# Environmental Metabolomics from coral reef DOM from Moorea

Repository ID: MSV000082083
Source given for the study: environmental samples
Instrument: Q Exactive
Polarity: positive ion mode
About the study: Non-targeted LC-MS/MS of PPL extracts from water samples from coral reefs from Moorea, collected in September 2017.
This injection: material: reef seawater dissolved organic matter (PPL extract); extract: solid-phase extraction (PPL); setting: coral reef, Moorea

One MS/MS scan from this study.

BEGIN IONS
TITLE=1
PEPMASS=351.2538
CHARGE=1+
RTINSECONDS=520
81.070 1 C6H9+
93.070 1 C7H9+
95.086 1 C7H11+
107.086 1 C8H11+
109.065 1 C7H9O+
109.101 1 C8H13+
119.086 1 C9H11+
121.101 1 C9H13+
123.080 1 C8H11O+
133.101 1 C10H13+
135.081 1 C9H11O+
145.101 1 C11H13+
151.076 1 C9H11O2+
157.102 1 C12H13+
161.097 1 C11H13O+
165.091 1 C10H13O2+
171.117 1 C13H15+
175.112 1 C12H15O+
199.112 1
207.138 1 C13H19O2+
217.123 1
235.133 13 C14H19O3+
259.133 1
273.149 1
319.154 2
319.227 10 C20H31O3+ (loss of CH4O)
333.207 1
351.254 100 C21H35O4+ precursor
END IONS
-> Ion formula probably C21H35O4+. A better scan would help confirm this.
